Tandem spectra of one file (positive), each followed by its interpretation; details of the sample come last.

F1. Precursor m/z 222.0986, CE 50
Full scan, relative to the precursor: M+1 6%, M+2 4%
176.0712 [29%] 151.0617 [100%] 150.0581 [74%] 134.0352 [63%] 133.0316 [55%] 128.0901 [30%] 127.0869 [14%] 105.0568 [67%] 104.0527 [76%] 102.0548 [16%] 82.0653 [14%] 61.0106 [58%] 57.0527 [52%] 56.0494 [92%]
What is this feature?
Ion formula C8H17N2O3S+; adduct and structure open. Likely class: Carboxylic acids and derivatives. What was isolated is the M+1 isotope of that ion. Estimated probability 0.98. Retention 440 s.

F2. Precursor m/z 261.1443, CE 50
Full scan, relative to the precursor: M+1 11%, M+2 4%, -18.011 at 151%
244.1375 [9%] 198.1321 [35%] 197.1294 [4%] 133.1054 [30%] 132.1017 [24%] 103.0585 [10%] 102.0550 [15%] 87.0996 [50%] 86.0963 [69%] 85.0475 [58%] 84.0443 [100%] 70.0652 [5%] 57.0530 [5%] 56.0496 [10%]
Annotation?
[M+H]+ of C11H20N2O5; probably gamma-Glutamylleucine, CC(C)CC(NC(=O)CCC(N)C(=O)O)C(=O)O or a near isomer. Estimated probability 0.76. Retention 440 s.
Possible structures for C11H20N2O5 [M+H]+ (probability): gamma-Glutamylleucine, CC(C)CC(NC(=O)CCC(N)C(=O)O)C(=O)O (0.17) | Glu-Leu, CC(C)CC(NC(=O)C(N)CCC(=O)O)C(=O)O (0.04) | gamma-Glu-Ile, CCC(C)C(NC(=O)CCC(N)C(=O)O)C(=O)O (0.04) | none of these (0.75)
Peaks: 56.0496 C3H6N+ | 70.0652 C4H8N+ loss of C7H13NO5 | 84.0443 C4H6NO+ loss of C7H15NO4 | 86.0963 C5H12N+ loss of C6H9NO5 | 102.0550 C4H8NO2+ loss of C7H13NO3 | 132.1017 C6H14NO2+ loss of C5H7NO3

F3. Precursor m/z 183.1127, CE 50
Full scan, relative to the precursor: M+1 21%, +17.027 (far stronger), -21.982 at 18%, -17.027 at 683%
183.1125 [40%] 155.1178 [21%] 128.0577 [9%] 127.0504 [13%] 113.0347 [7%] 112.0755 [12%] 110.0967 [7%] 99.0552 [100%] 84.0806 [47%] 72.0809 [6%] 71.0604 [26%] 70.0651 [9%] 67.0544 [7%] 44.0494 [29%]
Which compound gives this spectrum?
Ion C9H15N2O2+, likely [M+H]+ of C9H14N2O2; structure open. Estimated probability 0.87. Retention 439 s.
Peaks: 44.0494 C2H6N+ loss of C7H9NO2 | 67.0544 C5H7+ loss of C4H8N2O2 | 70.0651 C4H8N+ loss of C5H7NO2 | 71.0604 C3H7N2+ loss of C6H8O2 | 72.0809 C4H10N+ loss of C5H5NO2 | 84.0806 C5H10N+ loss of C4H5NO2 | 99.0552 C4H7N2O+ loss of C5H8O | 110.0967 C7H12N+ loss of C2H3NO2 | 112.0755 C6H10NO+ loss of C3H5NO | 113.0347 C4H5N2O2+ loss of C5H10 | 127.0504 C5H7N2O2+ loss of C4H8 | 155.1178 C8H15N2O+ loss of CO | 183.1125 C9H15N2O2+ precursor

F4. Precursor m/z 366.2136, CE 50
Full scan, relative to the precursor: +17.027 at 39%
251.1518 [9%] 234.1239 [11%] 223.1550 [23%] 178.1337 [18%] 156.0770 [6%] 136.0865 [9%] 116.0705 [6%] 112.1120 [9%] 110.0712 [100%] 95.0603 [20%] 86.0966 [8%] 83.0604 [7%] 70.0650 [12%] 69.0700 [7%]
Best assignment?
[M+H]+ of C17H27N5O4; a weak lead is CCC(C)C(N)C(=O)NC(Cc1cnc[nH]1)C(=O)N1CCCC1C(=O)O or something close to it. Estimated probability 0.52. Retention 442 s.
Possible structures for C17H27N5O4 [M+H]+ (probability): CCC(C)C(N)C(=O)NC(Cc1cnc[nH]1)C(=O)N1CCCC1C(=O)O (0.10) | CCC(C)C(NC(=O)C(N)Cc1cnc[nH]1)C(=O)N1CCCC1C(=O)O (0.07) | none of these (0.83)
Peaks: 69.0700 C5H9+ | 70.0650 C4H8N+ | 83.0604 C4H7N2+ | 86.0966 C5H12N+ | 95.0603 C5H7N2+ | 110.0712 C5H8N3+ | 112.1120 C7H14N+ | 116.0705 C5H10NO2+ | 136.0865 C7H10N3+ | 156.0770 C6H10N3O2+ | 178.1337 C10H16N3+ loss of C7H12N2O4 | 223.1550 C11H19N4O+ loss of C6H9NO3 | 234.1239 C12H16N3O2+ loss of C5H12N2O2

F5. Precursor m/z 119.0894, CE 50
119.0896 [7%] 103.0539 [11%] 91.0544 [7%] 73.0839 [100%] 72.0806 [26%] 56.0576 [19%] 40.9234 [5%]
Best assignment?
Precursor loses CH2O2 to 73.0839. No confident formula. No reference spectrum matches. Retention 439 s.

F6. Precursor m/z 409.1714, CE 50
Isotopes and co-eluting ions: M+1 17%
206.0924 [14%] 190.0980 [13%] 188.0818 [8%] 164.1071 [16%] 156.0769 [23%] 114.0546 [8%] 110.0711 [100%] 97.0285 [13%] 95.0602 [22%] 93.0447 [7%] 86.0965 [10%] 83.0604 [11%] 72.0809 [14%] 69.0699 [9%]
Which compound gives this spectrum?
Precursor loses C8H13NO5 to 206.0924. Formula candidates: C18H25N4O7+ 0.57. The first would be C18H24N4O7 as [M+H]+. If C18H25N4O7+: main product ions: 206.0924 C10H12N3O2+, 190.0980 C10H12N3O+, 188.0818 C10H10N3O+, 164.1071 C10H14NO+, 156.0769 C6H10N3O2+, 114.0546 C5H8NO2+, 110.0711 C5H8N3+, 97.0285 C5H5O2+, 95.0602 C5H7N2+, 93.0447 C5H5N2+, 86.0965 C5H12N+, 83.0604 C4H7N2+, 72.0809 C4H10N+, 69.0699 C5H9+. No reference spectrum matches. Retention 440 s.

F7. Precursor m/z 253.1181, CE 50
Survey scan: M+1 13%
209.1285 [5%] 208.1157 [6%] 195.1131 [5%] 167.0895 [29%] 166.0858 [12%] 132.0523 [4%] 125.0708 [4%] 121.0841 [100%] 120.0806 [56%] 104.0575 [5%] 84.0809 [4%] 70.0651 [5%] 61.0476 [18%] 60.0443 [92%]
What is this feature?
Ion formula C12H17N2O4+; adduct and structure open. Estimated probability 1.00. Retention 442 s.
Peaks: 60.0443 C2H6NO+ loss of C10H11NO3 | 70.0651 C4H8N+ loss of C8H9NO4 | 84.0809 C5H10N+ loss of C7H7NO4 | 120.0806 C8H10N+ loss of C4H7NO4 | 125.0708 C6H9N2O+ loss of C6H8O3 | 166.0858 C9H12NO2+ loss of C3H5NO2 | 195.1131 C10H15N2O2+ loss of C2H2O2 | 209.1285 C11H17N2O2+ loss of CO2

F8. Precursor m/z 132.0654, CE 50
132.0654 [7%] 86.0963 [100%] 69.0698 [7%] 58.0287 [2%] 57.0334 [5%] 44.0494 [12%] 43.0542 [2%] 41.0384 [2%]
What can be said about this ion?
Ion formula C5H10NO3+; adduct and structure open. Some main peaks are unassigned, so the spectrum may be mixed. The spectrum may be mixed. Retention 441 s.

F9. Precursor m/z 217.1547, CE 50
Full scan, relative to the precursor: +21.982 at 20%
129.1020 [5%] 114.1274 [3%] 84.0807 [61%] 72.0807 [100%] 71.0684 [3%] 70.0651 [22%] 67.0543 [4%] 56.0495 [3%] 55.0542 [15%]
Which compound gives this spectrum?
Ion C10H21N2O3+, likely [M+H]+ of C10H20N2O3; structure open. Estimated probability 0.87. Retention 440 s.
Possible structures for C10H20N2O3 [M+H]+ (probability): Valylvaline, CC(C)C(N)C(=O)NC(C(=O)O)C(C)C (0.13) | none of these (0.87)
Peaks: 55.0542 C4H7+ loss of C6H14N2O3 | 70.0651 C4H8N+ loss of C6H13NO3 | 72.0807 C4H10N+ loss of C6H11NO3 | 84.0807 C5H10N+ loss of C5H11NO3 | 129.1020 C6H13N2O+ loss of C4H8O2

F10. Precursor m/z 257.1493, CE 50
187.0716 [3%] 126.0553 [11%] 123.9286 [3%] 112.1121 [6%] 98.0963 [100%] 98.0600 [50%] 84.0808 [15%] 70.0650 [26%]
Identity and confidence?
Ion C12H21N2O4+, likely [M+H]+ of C12H20N2O4; structure open. Estimated probability 0.76. The spectrum may be mixed. Retention 440 s.
Possible structures for C12H20N2O4 [M+H]+ (probability): CCC(C)C(NC(=O)CN1CCCC1=O)C(=O)O (0.10) | CC(C)CC(NC(=O)C1CCCN1C=O)C(=O)O (in silico) (0.06) | CCC(C)C(NC(=O)C1CCCN1C=O)C(=O)O (in silico) (0.05) | CC(C)CC(NC(=O)CN1CCCC1=O)C(=O)O (0.03) | none of these (0.76)
Peaks: 70.0650 C4H8N+ loss of C8H13NO4 | 84.0808 C5H10N+ loss of C7H11NO4 | 98.0600 C5H8NO+ loss of C7H13NO3 | 98.0963 C6H12N+ loss of C6H9NO4 | 112.1121 C7H14N+ loss of C5H7NO4 | 126.0553 C6H8NO2+ loss of C6H13NO2

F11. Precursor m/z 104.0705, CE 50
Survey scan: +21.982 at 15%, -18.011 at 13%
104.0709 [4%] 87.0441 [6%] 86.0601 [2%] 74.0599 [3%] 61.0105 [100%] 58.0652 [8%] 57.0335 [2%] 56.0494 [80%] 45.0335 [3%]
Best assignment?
Ion C4H10NO2+, likely [M+H]+ of C4H9NO2; structure open. Some main peaks are unassigned, so the spectrum may be mixed. Retention 441 s.

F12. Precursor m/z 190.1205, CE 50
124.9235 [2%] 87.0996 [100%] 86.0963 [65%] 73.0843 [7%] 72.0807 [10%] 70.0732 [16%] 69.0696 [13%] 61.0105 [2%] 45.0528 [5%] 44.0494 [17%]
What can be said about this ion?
Small ions: 86.0963 C5H12N+, 72.0807 C4H10N+, 69.0696 C5H9+, 44.0494 C2H6N+. Commonly read as 86.0963 (leucine or isoleucine immonium), though other structures fit. No confident formula. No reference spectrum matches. The spectrum may be mixed. Retention 441 s.

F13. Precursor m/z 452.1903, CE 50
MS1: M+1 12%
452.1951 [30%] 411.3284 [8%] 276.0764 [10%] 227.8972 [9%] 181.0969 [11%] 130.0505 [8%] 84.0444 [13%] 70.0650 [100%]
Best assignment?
[M+K]+ of C18H31N5O6; a weak lead is CC(N)C(=O)NC(C(=O)NCC(=O)N1CCCC1C(=O)NC(C)C(=O)O)C(C)C or something close to it. This ion alone may not settle the call. Estimated probability 0.50. Retention 442 s.
Peaks: 70.0650 C4H8N+ | 84.0444 C4H6NO+ | 130.0505 C5H8NO3+ | 181.0969 C9H13N2O2+ | 452.1951 C18H31KN5O6+ precursor

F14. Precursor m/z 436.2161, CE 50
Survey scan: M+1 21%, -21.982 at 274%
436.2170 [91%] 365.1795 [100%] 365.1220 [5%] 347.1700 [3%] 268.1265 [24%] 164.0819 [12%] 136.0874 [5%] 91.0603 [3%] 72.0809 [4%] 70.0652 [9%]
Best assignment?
Tentative composition C18H31N5NaO6+. Estimated probability 0.73. Retention 443 s.
Peaks: 70.0652 C4H8N+ | 72.0809 C4H10N+ | 136.0874 C7H10N3+ | 164.0819 C8H10N3O+ | 268.1265 C10H19N3NaO4+ loss of C8H12N2O2 | 365.1795 C15H26N4NaO5+ loss of C3H5NO | 436.2170 C18H31N5NaO6+ precursor

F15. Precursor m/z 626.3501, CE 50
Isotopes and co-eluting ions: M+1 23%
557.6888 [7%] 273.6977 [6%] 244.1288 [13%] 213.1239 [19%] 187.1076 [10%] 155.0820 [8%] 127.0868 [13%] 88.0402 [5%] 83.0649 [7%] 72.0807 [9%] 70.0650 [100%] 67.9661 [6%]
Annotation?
Small ions: 127.0868 C6H11N2O+, 72.0807 C4H10N+, 70.0650 C4H8N+. Commonly read as 70.0650 (proline immonium), though other structures fit. No confident formula. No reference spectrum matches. Retention 442 s.

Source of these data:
Sample origin: Escherichia coli
Mass spectrometer: Thermo Orbitrap Exploris 240
Material: culture supernatant
Time: 0 h
Strain: clinical isolate
Dose: 4x MIC
Data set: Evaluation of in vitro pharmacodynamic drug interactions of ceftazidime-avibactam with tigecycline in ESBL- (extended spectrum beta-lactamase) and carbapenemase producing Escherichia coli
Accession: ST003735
